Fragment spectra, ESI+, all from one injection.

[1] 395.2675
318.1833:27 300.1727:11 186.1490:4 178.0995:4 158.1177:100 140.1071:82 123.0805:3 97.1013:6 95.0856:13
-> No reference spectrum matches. No formula scored well. By mass alone: 158.1177 C8H16NO2+, 140.1071 C8H14NO+, 97.1013 C7H13+, 95.0856 C7H11+. Retention time: 9.0 min.

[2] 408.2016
376.2465:47 193.0858:3 181.0861:28[C10H13O3+] 164.1073:3 149.0599:100[C9H9O2+] 121.0649:5[C8H9O+] 105.0336:9[C7H5O+]
-> Ion formula probably C21H30NO7+. Retention time: 9.3 min.

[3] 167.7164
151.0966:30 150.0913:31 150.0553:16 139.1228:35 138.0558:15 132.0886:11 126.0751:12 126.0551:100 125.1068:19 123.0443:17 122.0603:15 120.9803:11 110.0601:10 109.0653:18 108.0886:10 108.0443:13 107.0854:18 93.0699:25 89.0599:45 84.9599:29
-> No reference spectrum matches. No formula scored well. Retention time: 9.3 min.

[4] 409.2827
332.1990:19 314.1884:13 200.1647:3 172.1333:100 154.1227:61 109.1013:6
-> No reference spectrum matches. No formula scored well. By mass alone: 172.1333 C9H18NO2+, 154.1227 C9H16NO+, 109.1013 C8H13+. Retention time: 9.5 min.

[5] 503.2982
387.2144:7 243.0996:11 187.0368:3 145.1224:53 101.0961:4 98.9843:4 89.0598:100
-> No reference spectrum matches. No formula scored well. By mass alone: 145.1224 C8H17O2+, 89.0598 C4H9O2+. Retention time: 9.6 min.

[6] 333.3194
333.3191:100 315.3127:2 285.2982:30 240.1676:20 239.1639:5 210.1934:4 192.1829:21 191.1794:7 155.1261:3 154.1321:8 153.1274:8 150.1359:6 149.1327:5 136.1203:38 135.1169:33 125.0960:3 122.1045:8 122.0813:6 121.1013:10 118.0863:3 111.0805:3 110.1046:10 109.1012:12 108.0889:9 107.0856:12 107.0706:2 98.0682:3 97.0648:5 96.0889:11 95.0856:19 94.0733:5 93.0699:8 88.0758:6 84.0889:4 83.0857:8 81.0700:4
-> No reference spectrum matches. No formula scored well. By mass alone: 125.0960 C8H13O+, 122.0813 C4H12NO3+, 121.1013 C9H13+, 118.0863 C5H12NO2+, 111.0805 C7H11O+, 109.1012 C8H13+, 107.0856 C8H11+, 107.0706 C4H11O3+, 97.0648 C6H9O+, 95.0856 C7H11+, 93.0699 C7H9+, 88.0758 C4H10NO+, 83.0857 C6H11+, 81.0700 C6H9+. Retention time: 9.8 min.

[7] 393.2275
244.0972:8 213.1487:3 176.1072:9 163.0755:100[C10H11O2+] 125.0598:3 109.1012:4 105.0336:64[C7H5O+]
-> Ion formula probably C22H33O6+. Retention time: 10.3 min.

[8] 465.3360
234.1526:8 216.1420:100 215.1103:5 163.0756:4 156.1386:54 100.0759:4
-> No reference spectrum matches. Formula candidates: C23H49N2O5S+ 0.13. By mass alone: 156.1386 C9H18NO+. Retention time: 10.7 min.

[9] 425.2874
425.2875:100[precursor] 408.3404:10 393.2617:53[C21H38NaO5+ loss of CH4O] 365.1935:3 337.2347:2 305.2086:9[C17H30NaO3+] 288.2617:4 274.2461:6 273.2436:2 244.2354:7 243.2323:3[C15H31O2+] 240.1524:6 239.1629:63[C12H24NaO3+] 230.2198:7 229.2168:5[C14H29O2+] 209.1150:20[C10H18NaO3+] 195.0997:2 186.1935:4 185.1904:4[C12H25O+] 147.1021:3[C7H15O3+] 142.1671:4 141.1638:6[C10H21+] 134.0892:4 133.0861:12 132.1101:3 131.1067:6[C7H15O2+] 117.0910:3[C6H13O2+] 103.0754:8[C5H11O2+] 99.1170:4[C7H15+] 90.0631:13 89.0598:66 87.0806:6[C5H11O+] 87.0442:6[C4H7O2+] 86.1047:14 85.1014:42[C6H13+] 83.0858:6[C6H11+]
-> Ion formula probably C22H42NaO6+. Retention time: 10.9 min.

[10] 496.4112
418.3682:5[C27H48NO2+ loss of CH6N2O2] 215.1392:11[C10H19N2O3+] 197.1285:8[C10H17N2O2+] 172.1333:100[C9H18NO2+] 154.1227:64[C9H16NO+] 137.0962:6[C9H13O+] 109.1012:8[C8H13+]
-> Ion formula probably C28H54N3O4+. Retention time: 11.0 min.

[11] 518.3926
518.3935:100[precursor] 458.3604:11[C27H49NNaO3+ loss of CH4N2O] 304.2613:1 237.1214:33[C10H18N2NaO3+] 229.1803:2[C13H25O3+] 199.1329:2[C11H19O3+] 194.1153:24[C9H17NNaO2+] 182.1540:2[C11H20NO+] 167.1073:2[C10H15O2+] 167.0860:2[C13H11+] 163.0755:6[C10H11O2+] 159.1174:1[C12H15+] 155.1069:2[C9H15O2+] 151.1123:2[C10H15O+] 149.0967:2[C10H13O+] 149.0599:2[C9H9O2+] 137.0967:2[C9H13O+] 135.1172:2[C10H15+] 133.1015:2[C10H13+] 131.0861:2[C10H11+] 125.0967:1 123.1170:3[C9H15+] 121.1014:2[C9H13+] 119.0862:1[C9H11+] 113.0601:2[C6H9O2+] 111.1169:2[C8H15+] 109.1012:4[C8H13+] 109.0652:2[C7H9O+] 107.0855:4[C8H11+] 105.0339:2[C7H5O+] 95.0856:3[C7H11+] 95.0494:1[C6H7O+] 93.0700:3[C7H9+] 91.0542:2[C7H7+] 85.0651:3[C5H9O+] 81.0700:4[C6H9+]
-> Ion formula probably C28H53N3NaO4+. Retention time: 11.0 min.

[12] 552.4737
475.4292:3 436.3783:3 418.3684:7[C27H48NO2+] 271.2020:38[C14H27N2O3+] 253.1918:8[C14H25N2O2+] 213.1965:5[C12H25N2O+] 196.1698:12[C12H22NO+] 172.1334:63[C9H18NO2+] 154.1228:66[C9H16NO+] 117.1024:20[C5H13N2O+] 109.1014:7[C8H13+] 100.0758:100[C5H10NO+] 95.0857:4
-> Ion formula probably C32H62N3O4+. Another ion of the same compound would help confirm this. Retention time: 11.4 min.

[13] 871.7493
590.4789:5[C36H64NO5+] 436.3786:13[C27H50NO3+] 418.3680:19[C27H48NO2+] 326.2328:18[C18H32NO4+] 172.1333:100[C9H18NO2+] 154.1228:92[C9H16NO+] 109.1013:9[C8H13+]
-> Ion formula probably C54H99N2O6+. Another ion of the same compound would help confirm this. Retention time: 11.5 min.

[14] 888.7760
503.1865:4 436.3781:18[C27H50NO3+] 418.3682:16[C27H48NO2+] 172.1332:100[C9H18NO2+] 154.1227:49[C9H16NO+] 109.1018:5[C8H13+]
-> Likely formula C27H49NO3 ([2M+NH4]+, ion C54H102N3O6+). Another ion of the same compound would help confirm this. Retention time: 11.5 min.

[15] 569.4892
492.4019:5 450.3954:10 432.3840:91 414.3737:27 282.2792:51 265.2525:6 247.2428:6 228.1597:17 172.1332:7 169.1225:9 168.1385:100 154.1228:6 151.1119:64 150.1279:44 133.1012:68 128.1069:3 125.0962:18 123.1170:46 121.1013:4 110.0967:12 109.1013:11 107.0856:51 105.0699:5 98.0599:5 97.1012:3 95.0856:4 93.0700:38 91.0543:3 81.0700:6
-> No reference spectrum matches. Formula candidates: C33H65N2O5+ 0.52. Assuming C33H65N2O5+: peaks explained: 450.3954 C28H52NO3+, 282.2792 C18H36NO+, 265.2525 C18H33O+, 247.2428 C18H31+, 228.1597 C12H22NO3+, 172.1332 C9H18NO2+, 169.1225 C10H17O2+, 168.1385 C10H18NO+, 154.1228 C9H16NO+, 151.1119 C10H15O+, 150.1279 C10H16N+, 133.1012 C10H13+, 125.0962 C8H13O+, 123.1170 C9H15+, 121.1013 C9H13+, 110.0967 C7H12N+, 109.1013 C8H13+, 107.0856 C8H11+, 105.0699 C8H9+, 98.0599 C5H8NO+, 95.0856 C7H11+, 93.0700 C7H9+, 81.0700 C6H9+. Retention time: 11.7 min.

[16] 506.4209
242.1755:100[C13H24NO3+] 224.1652:10[C13H22NO2+] 144.1386:16[C8H18NO+] 130.1234:5[C7H16NO+] 126.1282:5[C8H16N+] 112.1125:5[C7H14N+] 112.0758:27[C6H10NO+] 109.1018:5[C8H13+] 99.0447:3 98.0603:4 95.0856:10[C7H11+] 81.0702:3
-> Ion formula probably C31H56NO4+. Retention time: 11.9 min.

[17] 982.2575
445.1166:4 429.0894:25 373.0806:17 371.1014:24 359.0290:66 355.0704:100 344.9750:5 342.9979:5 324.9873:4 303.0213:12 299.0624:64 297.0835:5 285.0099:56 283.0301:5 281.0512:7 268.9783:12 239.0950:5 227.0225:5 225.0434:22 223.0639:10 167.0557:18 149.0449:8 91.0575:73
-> Reads as siloxane background ion. Retention time: 12.8 min.

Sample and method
Source given for the study: environmental samples
Acquired on: Q Exactive
Study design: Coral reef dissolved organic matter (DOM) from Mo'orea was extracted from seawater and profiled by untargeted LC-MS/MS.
Method: Q Exactive LC-MS/MS, PPL extract
Setting: coral reef, Mo'orea
Material: seawater DOM (PPL extract)
Project: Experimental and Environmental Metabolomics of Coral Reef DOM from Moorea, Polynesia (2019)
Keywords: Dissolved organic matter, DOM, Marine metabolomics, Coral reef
